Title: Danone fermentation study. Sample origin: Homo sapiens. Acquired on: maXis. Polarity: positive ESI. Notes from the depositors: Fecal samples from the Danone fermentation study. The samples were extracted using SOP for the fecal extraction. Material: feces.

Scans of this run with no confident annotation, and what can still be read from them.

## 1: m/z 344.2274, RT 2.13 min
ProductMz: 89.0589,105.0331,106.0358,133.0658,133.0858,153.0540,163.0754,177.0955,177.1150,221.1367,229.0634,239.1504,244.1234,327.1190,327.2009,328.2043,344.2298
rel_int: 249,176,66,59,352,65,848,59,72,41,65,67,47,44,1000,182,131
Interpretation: Likely heptaethylene glycol, OCCOCCOCCOCCOCCOCCOCCO (C14H30O8, [M+NH4]+). Likely class: Organooxygen compounds.
Peaks:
  m/z 89.0589 C4H9O2+ from *CCOCCO
  m/z 105.0331 C7H5O+
  m/z 133.0858 C6H13O3+ from *CCOCCOCCO
  m/z 153.0540 C8H9O3+ (loss of C6H25NO5)
  m/z 163.0754 C10H11O2+ (loss of C4H23NO6)
  m/z 327.2009 C14H31O8+ (loss of NH3)
  m/z 344.2298 C14H34NO8+ precursor
Ranked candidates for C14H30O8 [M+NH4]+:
  heptaethylene glycol, OCCOCCOCCOCCOCCOCCOCCO (0.90)
  not listed (0.10)

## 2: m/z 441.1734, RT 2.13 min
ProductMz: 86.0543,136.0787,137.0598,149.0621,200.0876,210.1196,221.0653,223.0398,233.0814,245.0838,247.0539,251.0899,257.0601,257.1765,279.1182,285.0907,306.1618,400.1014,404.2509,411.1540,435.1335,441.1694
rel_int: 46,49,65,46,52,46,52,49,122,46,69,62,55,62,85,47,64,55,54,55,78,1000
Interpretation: Unassigned.

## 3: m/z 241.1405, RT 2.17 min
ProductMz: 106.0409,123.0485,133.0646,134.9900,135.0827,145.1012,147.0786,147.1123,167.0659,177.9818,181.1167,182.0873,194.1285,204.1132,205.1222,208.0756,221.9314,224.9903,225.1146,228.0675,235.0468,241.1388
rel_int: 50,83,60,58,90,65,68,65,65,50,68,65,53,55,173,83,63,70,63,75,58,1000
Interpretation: Small ions: 147.1123 C6H15N2O2+.

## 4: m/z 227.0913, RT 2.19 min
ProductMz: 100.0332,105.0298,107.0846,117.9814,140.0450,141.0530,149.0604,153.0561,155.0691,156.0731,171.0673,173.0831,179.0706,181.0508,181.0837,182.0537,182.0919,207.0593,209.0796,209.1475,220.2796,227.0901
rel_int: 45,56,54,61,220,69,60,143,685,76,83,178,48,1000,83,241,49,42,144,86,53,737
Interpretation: Ion C11H15O5+, likely [M+H]+ of C11H14O5; structure open.

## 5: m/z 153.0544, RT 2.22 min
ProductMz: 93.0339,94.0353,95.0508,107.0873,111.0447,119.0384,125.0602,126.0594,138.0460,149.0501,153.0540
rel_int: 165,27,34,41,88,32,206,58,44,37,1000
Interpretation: Ion C8H9O3+, likely [M+H]+ of C8H8O3; structure open. A better scan would help confirm this.
Peaks:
  m/z 93.0339 C6H5O+ (loss of C2H4O2)
  m/z 111.0447 C6H7O2+ (loss of C2H2O)
  m/z 125.0602 C7H9O2+ (loss of CO)
  m/z 153.0540 C8H9O3+ precursor
Ranked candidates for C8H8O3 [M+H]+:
  Vanillin, COc1cc(C=O)ccc1O (0.18)
  5-methoxy-4-oxocyclohexa-1,5-diene-1-carbaldehyde, COC1=CC(C=O)=CCC1=O (0.06)
  5-methoxy-3-methylcyclohexa-3,5-diene-1,2-dione, COC1=CC(=O)C(=O)C(C)=C1 (0.03)
  not listed (0.73)

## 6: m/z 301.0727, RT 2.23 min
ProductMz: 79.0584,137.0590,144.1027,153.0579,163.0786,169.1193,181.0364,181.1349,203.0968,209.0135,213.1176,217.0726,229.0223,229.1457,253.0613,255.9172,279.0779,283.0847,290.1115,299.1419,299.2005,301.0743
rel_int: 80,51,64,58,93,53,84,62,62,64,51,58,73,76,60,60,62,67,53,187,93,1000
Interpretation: Ion formula probably C16H14ClN2O2+. A better scan would help confirm this.

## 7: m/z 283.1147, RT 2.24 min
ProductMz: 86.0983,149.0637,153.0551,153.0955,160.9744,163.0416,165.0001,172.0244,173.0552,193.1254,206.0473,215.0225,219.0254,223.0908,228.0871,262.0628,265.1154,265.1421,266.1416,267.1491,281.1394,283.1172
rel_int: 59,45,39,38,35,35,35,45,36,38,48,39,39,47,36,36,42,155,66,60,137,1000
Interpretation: Not annotated.

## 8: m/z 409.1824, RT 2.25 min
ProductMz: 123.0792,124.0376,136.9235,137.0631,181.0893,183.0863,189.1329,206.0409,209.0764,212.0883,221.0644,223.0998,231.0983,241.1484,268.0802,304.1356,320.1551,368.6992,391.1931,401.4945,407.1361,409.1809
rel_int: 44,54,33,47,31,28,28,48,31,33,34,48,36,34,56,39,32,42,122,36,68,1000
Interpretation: Ion formula C19H30NaO8+; adduct and structure open. Another ion of the same compound would help confirm this.

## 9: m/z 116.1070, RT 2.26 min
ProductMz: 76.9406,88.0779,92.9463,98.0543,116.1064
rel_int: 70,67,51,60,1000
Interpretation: Ion formula C6H14NO+; adduct and structure open.

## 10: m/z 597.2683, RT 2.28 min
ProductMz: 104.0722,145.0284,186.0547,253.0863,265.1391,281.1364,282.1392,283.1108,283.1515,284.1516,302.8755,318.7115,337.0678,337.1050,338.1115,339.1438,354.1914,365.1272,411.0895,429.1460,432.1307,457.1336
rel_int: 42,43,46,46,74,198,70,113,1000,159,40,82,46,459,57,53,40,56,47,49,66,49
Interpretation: Ion formula probably C30H33N10O4+.
Peaks:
  m/z 145.0284 C9H5O2+
  m/z 186.0547 C11H8NO2+
  m/z 253.0863 C16H13O3+
  m/z 281.1364 C11H17N6O3+
  m/z 283.1108 C21H15O+
  m/z 283.1515 C11H19N6O3+
  m/z 337.1050 C16H13N6O3+
  m/z 354.1914 C19H24N5O2+

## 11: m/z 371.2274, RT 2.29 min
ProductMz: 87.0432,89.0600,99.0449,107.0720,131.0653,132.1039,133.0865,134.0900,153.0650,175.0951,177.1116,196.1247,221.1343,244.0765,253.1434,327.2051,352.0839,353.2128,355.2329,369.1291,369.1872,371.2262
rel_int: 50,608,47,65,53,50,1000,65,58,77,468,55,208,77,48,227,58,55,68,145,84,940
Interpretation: Ion formula C16H35O9+; adduct and structure open. A better scan would help confirm this.
Peaks:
  m/z 87.0432 C4H7O2+
  m/z 89.0600 C4H9O2+
  m/z 99.0449 C5H7O2+
  m/z 133.0865 C6H13O3+
  m/z 177.1116 C8H17O4+ (loss of C8H18O5)
  m/z 253.1434 C14H21O4+ (loss of C2H14O5)
  m/z 371.2262 C16H35O9+ precursor

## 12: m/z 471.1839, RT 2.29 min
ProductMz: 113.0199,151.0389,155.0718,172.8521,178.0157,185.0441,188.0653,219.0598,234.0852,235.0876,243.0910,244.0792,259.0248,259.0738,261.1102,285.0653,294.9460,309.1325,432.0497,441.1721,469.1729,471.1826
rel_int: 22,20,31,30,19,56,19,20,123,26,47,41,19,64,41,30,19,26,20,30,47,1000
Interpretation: Ion formula probably C20H32NaO11+. The call may need more than this one scan.
Peaks:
  m/z 113.0199 C3H6NaO3+
  m/z 151.0389 C8H7O3+
  m/z 185.0441 C8H9O5+
  m/z 234.0852 C11H15NaO4+•
  m/z 259.0248 C13H7O6+
  m/z 261.1102 C13H18NaO4+
  m/z 309.1325 C16H21O6+ (loss of C4H11NaO5)
  m/z 441.1721 C19H30NaO10+ (loss of CH2O)
  m/z 471.1826 C20H32NaO11+ precursor
Ranked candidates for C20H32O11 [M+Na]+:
  COc1cc(OC(CO)COC2OC(CO)C(O)C(O)C2O)c(OC)cc1CCCO (0.14)
  COc1cc(CCCO)cc(OC)c1OC(CO)COC1OC(CO)C(O)C(O)C1O (in silico) (0.10)
  not listed (0.76)

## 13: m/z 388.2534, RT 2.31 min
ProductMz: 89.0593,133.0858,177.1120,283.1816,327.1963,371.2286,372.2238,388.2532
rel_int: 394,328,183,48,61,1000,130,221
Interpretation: Likely Octaethylene glycol, OCCOCCOCCOCCOCCOCCOCCOCCO (C16H34O9, [M+NH4]+). Likely class: Organooxygen compounds.
Peaks:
  m/z 89.0593 C4H9O2+ from *CCOCCO
  m/z 133.0858 C6H13O3+ from *CCOCCOCCO
  m/z 177.1120 C8H17O4+ from *CCOCCOCCOCCO
  m/z 371.2286 C16H35O9+ (loss of NH3)
  m/z 372.2238 C15H34NO9+ (loss of CH4)
  m/z 388.2532 C16H38NO9+ precursor
Ranked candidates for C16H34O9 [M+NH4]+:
  Octaethylene glycol, OCCOCCOCCOCCOCCOCCOCCOCCO (0.87)
  not listed (0.13)

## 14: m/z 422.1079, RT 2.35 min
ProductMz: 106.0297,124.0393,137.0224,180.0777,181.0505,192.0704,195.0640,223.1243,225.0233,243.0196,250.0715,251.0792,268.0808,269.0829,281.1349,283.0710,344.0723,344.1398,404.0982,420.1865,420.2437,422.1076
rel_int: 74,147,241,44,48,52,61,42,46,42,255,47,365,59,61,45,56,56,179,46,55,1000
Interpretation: Mass differences fit H2O to 404.0982.

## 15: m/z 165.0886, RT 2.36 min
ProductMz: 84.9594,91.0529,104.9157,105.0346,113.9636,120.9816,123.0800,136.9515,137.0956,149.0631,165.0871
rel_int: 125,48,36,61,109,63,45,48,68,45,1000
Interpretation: Ion formula C8H14NaO2+; adduct and structure open. A better scan would help confirm this.

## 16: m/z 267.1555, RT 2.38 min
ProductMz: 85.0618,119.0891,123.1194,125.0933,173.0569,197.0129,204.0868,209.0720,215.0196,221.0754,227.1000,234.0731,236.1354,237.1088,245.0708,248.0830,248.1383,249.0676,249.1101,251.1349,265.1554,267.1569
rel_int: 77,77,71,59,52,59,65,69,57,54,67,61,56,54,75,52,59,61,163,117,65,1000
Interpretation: No confident match or formula.

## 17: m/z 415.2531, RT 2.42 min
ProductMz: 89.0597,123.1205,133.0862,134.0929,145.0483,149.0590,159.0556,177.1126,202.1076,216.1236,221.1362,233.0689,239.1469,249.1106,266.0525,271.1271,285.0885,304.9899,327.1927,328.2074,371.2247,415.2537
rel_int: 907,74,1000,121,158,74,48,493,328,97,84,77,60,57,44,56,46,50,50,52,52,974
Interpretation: Likely Nonaethylene glycol, OCCOCCOCCOCCOCCOCCOCCOCCOCCO (C18H38O10, [M+H]+). A better scan would help confirm this.
Peaks:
  m/z 89.0597 C4H9O2+ from *CCOCCO
  m/z 133.0862 C6H13O3+ from *CCOCCOCCO
  m/z 149.0590 C9H9O2+
  m/z 177.1126 C8H17O4+ from *CCOCCOCCOCCO
  m/z 415.2537 C18H39O10+ precursor
Ranked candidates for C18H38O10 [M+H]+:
  Nonaethylene glycol, OCCOCCOCCOCCOCCOCCOCCOCCOCCO (0.77)
  OCCOCCOCCOCC(COCCO)COCCOCCOCCO (0.04)
  not listed (0.19)

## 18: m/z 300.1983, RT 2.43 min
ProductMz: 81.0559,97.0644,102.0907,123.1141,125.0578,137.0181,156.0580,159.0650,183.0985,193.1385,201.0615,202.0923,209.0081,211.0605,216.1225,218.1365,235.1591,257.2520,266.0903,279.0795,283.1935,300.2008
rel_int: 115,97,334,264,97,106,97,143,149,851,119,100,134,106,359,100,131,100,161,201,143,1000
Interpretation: No confident match or formula.

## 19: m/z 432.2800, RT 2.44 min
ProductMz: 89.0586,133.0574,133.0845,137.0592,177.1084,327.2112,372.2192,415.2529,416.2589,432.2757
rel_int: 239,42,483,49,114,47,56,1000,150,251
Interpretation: [M+NH4]+ of C18H38O10; best candidate, uncertain: Nonaethylene glycol, OCCOCCOCCOCCOCCOCCOCCOCCOCCO. Another ion of the same compound would help confirm this.
Peaks:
  m/z 137.0592 C8H9O2+
  m/z 415.2529 C18H39O10+ (loss of NH3)
  m/z 432.2757 C18H42NO10+ precursor

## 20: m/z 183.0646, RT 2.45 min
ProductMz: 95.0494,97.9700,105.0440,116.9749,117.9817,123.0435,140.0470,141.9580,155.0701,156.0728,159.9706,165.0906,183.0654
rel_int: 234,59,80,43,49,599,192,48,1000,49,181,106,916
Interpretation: Likely Syringaldehyde, COc1cc(C=O)cc(OC)c1O (C9H10O4, [M+H]+). Likely class: Phenols. A better scan would help confirm this.
Peaks:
  m/z 95.0494 C6H7O+ (loss of C3H4O3)
  m/z 123.0435 C7H7O2+ (loss of C2H4O2)
  m/z 140.0470 C7H8O3+•
  m/z 155.0701 C8H11O3+ (loss of CO)
  m/z 183.0654 C9H11O4+ precursor
Ranked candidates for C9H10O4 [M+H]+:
  Syringaldehyde, COc1cc(C=O)cc(OC)c1O (0.76)
  not listed (0.24)

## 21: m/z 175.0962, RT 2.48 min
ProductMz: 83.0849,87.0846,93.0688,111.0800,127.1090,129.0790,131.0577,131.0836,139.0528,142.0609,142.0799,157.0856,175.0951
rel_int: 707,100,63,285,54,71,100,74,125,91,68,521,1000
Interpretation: [M+H]+ of C8H14O4; best candidate, uncertain: Suberic acid, O=C(O)CCCCCCC(=O)O. Likely class: Fatty Acyls. A better scan would help confirm this.
Peaks:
  m/z 83.0849 C6H11+ (loss of C2H4O4)
  m/z 93.0688 C7H9+ (loss of CH6O4)
  m/z 111.0800 C7H11O+ (loss of CH2O2 + H2O)
  m/z 157.0856 C8H13O3+ (loss of H2O)
  m/z 175.0951 C8H15O4+ precursor
Ranked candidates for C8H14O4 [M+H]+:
  Suberic acid, O=C(O)CCCCCCC(=O)O (0.53)
  not listed (0.47)

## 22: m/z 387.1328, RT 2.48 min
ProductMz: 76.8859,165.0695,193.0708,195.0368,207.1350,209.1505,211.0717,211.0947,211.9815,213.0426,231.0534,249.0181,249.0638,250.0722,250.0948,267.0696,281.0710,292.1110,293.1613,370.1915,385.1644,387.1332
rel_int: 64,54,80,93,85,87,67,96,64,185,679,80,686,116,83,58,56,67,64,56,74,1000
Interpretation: Tentative formulas, best first: C15H23N4O6S+ (score 0.08, explains 84%).
